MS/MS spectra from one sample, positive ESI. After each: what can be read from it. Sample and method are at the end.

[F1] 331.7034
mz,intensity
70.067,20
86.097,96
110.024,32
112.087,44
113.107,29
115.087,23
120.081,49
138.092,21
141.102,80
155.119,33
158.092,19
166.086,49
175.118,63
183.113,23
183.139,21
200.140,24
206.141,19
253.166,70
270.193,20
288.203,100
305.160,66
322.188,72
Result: Low-mass fragments fit 120.081 C8H10N+, 115.087 C5H11N2O+, 113.107 C6H13N2+, 112.087 C5H10N3+, 110.024 C5H4NO2+. Possible markers: 120.081 (phenylalanine immonium). Formula: undetermined. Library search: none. Eluted at 246 s.

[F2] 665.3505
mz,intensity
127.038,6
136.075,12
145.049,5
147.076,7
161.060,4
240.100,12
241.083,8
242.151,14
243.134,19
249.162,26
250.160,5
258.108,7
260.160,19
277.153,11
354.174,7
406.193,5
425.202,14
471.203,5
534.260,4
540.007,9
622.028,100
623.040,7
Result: C31H49N6O10+; most likely C31H48N6O10 as [M+H]+. No structure assigned. Eluted at 232 s.

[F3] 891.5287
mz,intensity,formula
101.069,5,
158.965,8,
211.146,6,
226.119,17,C10H16N3O3+
229.156,16,C11H21N2O3+
267.124,7,
326.208,74,C16H28N3O4+
327.211,13,
340.161,19,
425.255,14,
436.216,8,C15H30N7O8+
453.245,39,
454.251,20,
538.336,23,
539.335,12,
549.303,8,
550.303,7,
566.331,100,
567.338,23,
568.337,5,
663.387,7,C35H55N2O10+
891.528,66,C42H71N10O11+ precursor
Result: [M+H]+ of C42H70N10O11; a weak lead is CCC(C)C(NC(=O)C(CC(N)=O)NC(=O)C(CCC(N)=O)NC(=O)C1CCCN1C(=O)C(N)CC(C)C)C(=O)N1CCCC1C(=O)N1CCCC1C(=O)NC(CC(C)C)C(=O)O or something close to it. Eluted at 256 s.
Possible structures for C42H70N10O11 [M+H]+ (probability): CCC(C)C(NC(=O)C(CC(N)=O)NC(=O)C(CCC(N)=O)NC(=O)C1CCCN1C(=O)C(N)CC(C)C)C(=O)N1CCCC1C(=O)N1CCCC1C(=O)NC(CC(C)C)C(=O)O, p=0.13 | not listed, p=0.87

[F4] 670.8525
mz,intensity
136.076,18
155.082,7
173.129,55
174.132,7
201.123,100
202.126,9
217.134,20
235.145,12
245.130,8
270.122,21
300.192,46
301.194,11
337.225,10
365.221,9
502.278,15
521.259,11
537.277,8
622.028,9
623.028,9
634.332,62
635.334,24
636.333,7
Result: Low-mass fragments fit 173.129 C8H17N2O2+, 155.082 C7H11N2O2+, 136.076 C8H10NO+. Possible markers: 136.076 (tyrosine immonium). Formula: undetermined. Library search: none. Eluted at 261 s.

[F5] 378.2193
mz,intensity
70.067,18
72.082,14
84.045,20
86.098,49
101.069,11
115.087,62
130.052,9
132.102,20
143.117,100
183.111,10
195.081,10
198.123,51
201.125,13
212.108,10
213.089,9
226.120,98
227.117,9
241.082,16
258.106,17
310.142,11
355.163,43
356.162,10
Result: Low-mass fragments fit 132.102 C6H14NO2+. Formula: undetermined. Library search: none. Eluted at 246 s.

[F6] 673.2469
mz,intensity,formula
158.997,2,
185.039,1,
203.053,64,C6H12NaO6+
204.056,5,
415.170,3,
449.196,12,
450.200,4,
467.199,2,
493.182,22,
494.189,6,
511.196,9,
512.199,2,
629.257,15,C31H42NaO12+
630.264,5,
673.246,100,C32H42NaO14+ precursor
Result: [M+Na]+ of C32H42O14; a weak lead is CC1(C)OC2CC(=O)OCC23C1CC(=O)C1(C)C3CCC(C)(C(OC2OC(CO)C(O)C(O)C2O)c2ccoc2)C12OC2C(=O)O or something close to it. Eluted at 231 s.
Possible structures for C32H42O14 [M+Na]+ (probability): CC1(C)OC2CC(=O)OCC23C1CC(=O)C1(C)C3CCC(C)(C(OC2OC(CO)C(O)C(O)C2O)c2ccoc2)C12OC2C(=O)O, p=0.56 | Ichangin 4-glucoside, CC(C)(O)C1CC(=O)C2(C)C(CCC3(C)C(c4ccoc4)OC(=O)C4OC432)C12COC(=O)CC2OC1OC(CO)C(O)C(O)C1O, p=0.05 | not listed, p=0.39

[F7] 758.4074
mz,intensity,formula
140.067,12,
171.114,4,
199.106,5,
217.134,16,C13H17N2O+
227.102,31,C10H15N2O4+
228.109,3,
229.115,4,C5H17N4O6+
245.129,9,C14H17N2O2+
268.166,10,C13H22N3O3+
269.168,3,
326.167,4,C10H24N5O7+
344.182,100,C15H26N3O6+
345.187,20,
415.238,5,C27H31N2O2+
471.221,4,C19H31N6O8+
491.245,8,
492.268,3,
588.301,33,C24H42N7O10+
589.301,10,
590.310,3,
659.337,4,
758.411,9,C37H56N7O10+ precursor
Result: C37H56N7O10+; most likely C37H55N7O10 as [M+H]+. No structure assigned. Eluted at 255 s.
Possible structures for C37H55N7O10 [M+H]+ (probability): CC(NC(=O)C(N)C(C)C)C(=O)N1CCCC1C(=O)NC(Cc1ccccc1)C(=O)N1CCCC1C(=O)NC(CCC(=O)O)C(=O)NC(C(=O)O)C(C)C (in silico), p=0.22 | not listed, p=0.78

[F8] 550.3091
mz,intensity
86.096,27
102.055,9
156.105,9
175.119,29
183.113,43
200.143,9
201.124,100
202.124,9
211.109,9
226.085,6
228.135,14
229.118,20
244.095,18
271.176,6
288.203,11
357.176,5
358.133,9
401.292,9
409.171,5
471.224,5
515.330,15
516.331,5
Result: Low-mass fragments fit 102.055 C4H8NO2+, 86.096 C5H12N+. Possible markers: 86.096 (leucine or isoleucine immonium). Formula: undetermined. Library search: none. Eluted at 234 s.

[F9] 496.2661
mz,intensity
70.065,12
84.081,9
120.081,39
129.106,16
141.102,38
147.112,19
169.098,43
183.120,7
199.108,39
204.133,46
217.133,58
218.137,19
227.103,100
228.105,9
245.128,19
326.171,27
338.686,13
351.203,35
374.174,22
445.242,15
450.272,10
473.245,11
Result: Low-mass fragments fit 169.098 C8H13N2O2+, 120.081 C8H10N+, 84.081 C5H10N+, 70.065 C4H8N+. Possible markers: 120.081 (phenylalanine immonium). Formula: undetermined. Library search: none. Eluted at 250 s.

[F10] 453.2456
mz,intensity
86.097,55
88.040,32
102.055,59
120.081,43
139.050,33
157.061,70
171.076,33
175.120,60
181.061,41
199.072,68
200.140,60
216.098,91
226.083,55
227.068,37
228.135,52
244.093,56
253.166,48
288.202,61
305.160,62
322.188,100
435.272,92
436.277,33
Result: Low-mass fragments fit 157.061 C6H9N2O3+, 139.050 C6H7N2O2+, 120.081 C8H10N+, 102.055 C4H8NO2+. Possible markers: 120.081 (phenylalanine immonium). Formula: undetermined. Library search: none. Eluted at 248 s.

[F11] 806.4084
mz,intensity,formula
120.081,6,C8H10N+
169.098,8,C8H13N2O2+
217.134,11,C13H17N2O+
218.139,3,
219.150,7,C13H19N2O+
245.114,100,
246.117,13,
247.146,8,
296.158,3,
316.166,8,C17H22N3O3+
318.182,7,C17H24N3O3+
392.184,9,C20H22N7O2+
393.192,3,
415.238,3,
489.234,35,C24H33N4O7+
490.238,11,
534.309,5,
560.270,10,C22H38N7O10+
561.276,3,
562.301,9,
563.306,3,
806.405,13,C41H56N7O10+ precursor
Result: [M+H]+ of C41H55N7O10; a weak lead is CC(NC(=O)C(NC(=O)C(N)Cc1ccccc1)C(C)C)C(=O)N1CCCC1C(=O)NC(Cc1ccccc1)C(=O)N1CCCC1C(=O)NC(CCC(=O)O)C(=O)O or something close to it. Eluted at 258 s.
Possible structures for C41H55N7O10 [M+H]+ (probability): CC(NC(=O)C(NC(=O)C(N)Cc1ccccc1)C(C)C)C(=O)N1CCCC1C(=O)NC(Cc1ccccc1)C(=O)N1CCCC1C(=O)NC(CCC(=O)O)C(=O)O, p=0.60 | not listed, p=0.40

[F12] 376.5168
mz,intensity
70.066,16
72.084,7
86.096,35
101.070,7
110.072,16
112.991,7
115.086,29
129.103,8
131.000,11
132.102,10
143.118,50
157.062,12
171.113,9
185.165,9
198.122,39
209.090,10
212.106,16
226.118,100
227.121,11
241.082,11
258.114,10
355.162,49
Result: Low-mass fragments fit 171.113 C8H15N2O2+, 143.118 C7H15N2O+, 132.102 C6H14NO2+, 129.103 C6H13N2O+, 110.072 C5H8N3+, 86.096 C5H12N+. Possible markers: 110.072 (histidine immonium), 86.096 (leucine or isoleucine immonium). Formula: undetermined. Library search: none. Eluted at 245 s.

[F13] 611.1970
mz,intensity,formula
85.029,5,C4H5O2+
129.055,4,
153.018,15,C7H5O4+
177.055,9,C10H9O3+
179.034,3,
195.029,6,C9H7O5+
219.029,3,
263.055,6,C13H11O6+
281.066,2,
303.087,100,C16H15O6+
304.090,20,
305.092,2,
345.097,2,
413.125,2,
Result: [M+H]+ of C28H34O15; a weak lead is Hesperidin, COc1ccc(C2CC(=O)c3c(O)cc(OC4OC(COC5OC(C)C(O)C(O)C5O)C(O)C(O)C4O)cc3O2)cc1O or something close to it. Eluted at 249 s.
Possible structures for C28H34O15 [M+H]+ (probability): Hesperidin, COc1ccc(C2CC(=O)c3c(O)cc(OC4OC(COC5OC(C)C(O)C(O)C5O)C(O)C(O)C4O)cc3O2)cc1O, p=0.52 | Neohesperidin, COc1ccc(C2CC(=O)c3c(O)cc(OC4OC(CO)C(O)C(O)C4OC4OC(C)C(O)C(O)C4O)cc3O2)cc1O, p=0.15 | not listed, p=0.33

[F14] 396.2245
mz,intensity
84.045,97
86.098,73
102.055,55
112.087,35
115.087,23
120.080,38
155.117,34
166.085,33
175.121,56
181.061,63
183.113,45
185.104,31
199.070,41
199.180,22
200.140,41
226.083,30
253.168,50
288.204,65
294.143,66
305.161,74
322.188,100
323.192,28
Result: Neutral losses: C3H9NO2 to 305.161. Low-mass fragments fit 115.087 C5H11N2O+, 112.087 C5H10N3+, 102.055 C4H8NO2+, 84.045 C4H6NO+. Possible markers: 84.045 (glutamate or glutamine fragment). Tentative formulas, best first: C18H30N5O5+, score 0.19. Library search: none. Eluted at 251 s.

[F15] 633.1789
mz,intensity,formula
129.057,1,
153.018,2,C7H5O4+
177.054,1,C10H9O3+
219.019,1,
303.087,9,C16H15O6+
304.091,2,
325.069,3,C16H14NaO6+
331.100,14,C12H20NaO9+
332.104,2,
337.054,1,C13H14NaO9+
341.034,1,C8H14NaO13+
359.045,1,C8H16NaO14+
377.055,2,C8H18NaO15+
395.067,1,
419.065,1,
476.114,2,C17H25NaO14+•
483.113,4,
484.113,1,
487.123,2,
503.087,1,
521.097,1,
633.179,100,C28H34NaO15+ precursor
Result: Likely Neohesperidin, COc1ccc(C2CC(=O)c3c(O)cc(OC4OC(CO)C(O)C(O)C4OC4OC(C)C(O)C(O)C4O)cc3O2)cc1O or a close isomer (C28H34O15, [M+Na]+). Class: Flavonoids. Eluted at 250 s.
Possible structures for C28H34O15 [M+Na]+ (probability): Neohesperidin, COc1ccc(C2CC(=O)c3c(O)cc(OC4OC(CO)C(O)C(O)C4OC4OC(C)C(O)C(O)C4O)cc3O2)cc1O, p=0.10 | Hesperidin, COc1ccc(C2CC(=O)c3c(O)cc(OC4OC(COC5OC(C)C(O)C(O)C5O)C(O)C(O)C4O)cc3O2)cc1O, p=0.06 | COc1cc(C2CC(=O)c3c(O)cc(OC4OC(CO)C(O)C(O)C4OC4OC(C)C(O)C(O)C4O)cc3O2)ccc1O, p=0.06 | COc1ccc(C=CC(=O)c2c(O)cc(OC3OC(CO)C(O)C(O)C3OC3OC(C)C(O)C(O)C3O)cc2O)cc1O, p=0.06 | Clematin, COc1cc(C2CC(=O)c3c(O)cc(OC4OC(COC5OC(C)C(O)C(O)C5O)C(O)C(O)C4O)cc3O2)ccc1O, p=0.04 | not listed, p=0.68

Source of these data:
Source given for the study: food metagenome
MS platform: maXis
Preparation in this study: Ethanol extraction; C18 reversed-phase UPLC with Bruker maXis Impact QTOF mass spectrometry.
Study design: Untargeted metabolomics of food samples from a human diet study, extracted with ethanol and analysed by LC-MS on a QTOF instrument.
Method: C18 RP-UPLC, Bruker maXis Impact QTOF
Material: food
Extract: ethanol
Project: ONR - Human Diet - QTOF
